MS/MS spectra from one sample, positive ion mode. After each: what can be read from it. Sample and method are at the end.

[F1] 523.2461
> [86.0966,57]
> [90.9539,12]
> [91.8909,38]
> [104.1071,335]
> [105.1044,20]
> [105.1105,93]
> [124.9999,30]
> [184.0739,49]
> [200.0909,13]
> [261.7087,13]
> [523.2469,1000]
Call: Low-mass fragments fit 104.1071 C5H14NO+, 86.0966 C5H12N+.

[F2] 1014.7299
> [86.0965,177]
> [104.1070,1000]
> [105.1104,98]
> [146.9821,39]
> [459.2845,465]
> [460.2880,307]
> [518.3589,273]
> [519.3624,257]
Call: Low-mass fragments fit 104.1070 C5H14NO+, 86.0965 C5H12N+.

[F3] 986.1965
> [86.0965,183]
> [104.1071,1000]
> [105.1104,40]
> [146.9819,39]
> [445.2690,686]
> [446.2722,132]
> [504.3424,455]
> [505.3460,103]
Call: Low-mass fragments fit 104.1071 C5H14NO+, 86.0965 C5H12N+.

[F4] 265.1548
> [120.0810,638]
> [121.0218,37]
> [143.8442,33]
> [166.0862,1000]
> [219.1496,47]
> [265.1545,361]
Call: [M+H]+ of C14H20N2O3; probably Valylphenylalanine, CC(C)C(N)C(=O)NC(Cc1ccccc1)C(=O)O or a near isomer. Class: Carboxylic acids and derivatives.
Ranked candidates for C14H20N2O3 [M+H]+: 0.11 2-(5-aminopentanoylamino)-3-phenylpropanoic acid, NCCCCC(=O)NC(Cc1ccccc1)C(=O)O | 0.07 2-(butan-2-ylcarbamoylamino)-3-phenylpropanoic acid, CCC(C)NC(=O)NC(Cc1ccccc1)C(=O)O | 0.05 2-[(3-amino-2-methylbutanoyl)amino]-3-phenylpropanoic acid, CC(N)C(C)C(=O)NC(Cc1ccccc1)C(=O)O | 0.05 Valylphenylalanine, CC(C)C(N)C(=O)NC(Cc1ccccc1)C(=O)O | 0.05 Phenamide, CC(C)(N)CC(=O)NC(Cc1ccccc1)C(=O)O | 0.67 not listed
Peak assignments: 120.0810 C8H10N+ | 166.0862 C9H12NO2+ | 219.1496 C13H19N2O+ | 265.1545 precursor

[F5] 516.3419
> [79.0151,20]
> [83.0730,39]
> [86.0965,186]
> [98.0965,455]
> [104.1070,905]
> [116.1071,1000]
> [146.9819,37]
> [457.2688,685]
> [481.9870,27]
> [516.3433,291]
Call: C25H52NNaO6P+; most likely C25H52NO6P as [M+Na]+. No structure assigned. Class: Glycerophospholipids.
Peak assignments: 86.0965 C5H12N+ | 98.0965 C6H12N+ | 104.1070 C5H14NO+ | 116.1071 C6H14NO+ | 457.2688 C22H43NaO6P+ | 516.3433 precursor

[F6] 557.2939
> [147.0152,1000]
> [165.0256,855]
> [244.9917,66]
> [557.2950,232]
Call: Candidate ion formulas, none certain: C27H42N4NaO7+ (score 0.09, explains 100%).

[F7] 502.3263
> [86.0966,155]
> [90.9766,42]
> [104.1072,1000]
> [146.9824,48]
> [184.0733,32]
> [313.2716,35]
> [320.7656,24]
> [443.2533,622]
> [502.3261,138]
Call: C24H50NNaO6P+; most likely C24H50NO6P as [M+Na]+. No structure assigned. Class: Glycerophospholipids.
Peak assignments: 86.0966 C5H12N+ | 104.1072 C5H14NO+ | 146.9824 C2H5NaO4P+ | 443.2533 C21H41NaO6P+ | 502.3261 precursor

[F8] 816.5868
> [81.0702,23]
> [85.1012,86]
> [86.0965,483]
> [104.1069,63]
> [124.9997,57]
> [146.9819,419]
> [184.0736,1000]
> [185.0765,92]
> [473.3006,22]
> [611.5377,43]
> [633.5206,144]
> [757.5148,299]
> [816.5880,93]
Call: Best ion formula, uncertain: C46H84NNaO7P+. Class: Glycerophospholipids.
Peak assignments: 85.1012 C6H13+ | 86.0965 C5H12N+ | 104.1069 C5H14NO+ | 146.9819 C2H5NaO4P+ | 611.5377 C39H72NaO3+ | 757.5148 C43H75NaO7P+ | 816.5880 precursor

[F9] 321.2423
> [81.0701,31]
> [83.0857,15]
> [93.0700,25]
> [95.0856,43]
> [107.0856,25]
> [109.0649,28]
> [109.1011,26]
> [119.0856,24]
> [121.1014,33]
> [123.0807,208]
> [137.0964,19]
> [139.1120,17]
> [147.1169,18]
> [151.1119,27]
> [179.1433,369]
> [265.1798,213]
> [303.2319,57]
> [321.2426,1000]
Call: Tentatively the lipid FA 20:4;O (C20H32O3, [M+H]+).
Peak assignments: 81.0701 C6H9+ | 93.0700 C7H9+ | 95.0856 C7H11+ | 107.0856 C8H11+ | 109.0649 C7H9O+ | 109.1011 C8H13+ | 119.0856 C9H11+ | 121.1014 C9H13+ | 123.0807 C8H11O+ | 137.0964 C9H13O+ | 139.1120 C9H15O+ | 147.1169 C11H15+ | 151.1119 C10H15O+ | 179.1433 C12H19O+ | 265.1798 C16H25O3+ | 303.2319 C20H31O2+ | 321.2426 precursor

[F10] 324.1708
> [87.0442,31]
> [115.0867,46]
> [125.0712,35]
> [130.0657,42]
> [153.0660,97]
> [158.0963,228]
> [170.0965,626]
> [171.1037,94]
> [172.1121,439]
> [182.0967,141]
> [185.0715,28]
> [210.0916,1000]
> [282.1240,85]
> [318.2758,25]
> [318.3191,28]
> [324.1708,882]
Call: Candidate ion formulas, none certain: C19H22N3O2+ (score 0.84, explains 81%). The first would be C19H21N3O2 as [M+H]+. If C19H22N3O2+: assigned ions: 282.1240 C16H16N3O2+, 210.0916 C14H12NO+, 182.0967 C13H12N+, 172.1121 C12H14N+, 170.0965 C12H12N+, 158.0963 C11H12N+, 153.0660 C7H9N2O2+, 130.0657 C9H8N+, 115.0867 C5H11N2O+.

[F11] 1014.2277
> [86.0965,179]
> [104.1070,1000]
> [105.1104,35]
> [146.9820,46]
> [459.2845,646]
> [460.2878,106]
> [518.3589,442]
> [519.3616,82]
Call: Low-mass fragments fit 104.1070 C5H14NO+, 86.0965 C5H12N+.

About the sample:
Acquired on: Q Exactive
Preparation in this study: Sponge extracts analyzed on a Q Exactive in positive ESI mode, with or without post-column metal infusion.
Material: sponge extract
Method: positive mode, Fe/Cu/Zn infusion
Data set: 06102022 QE pos-mode
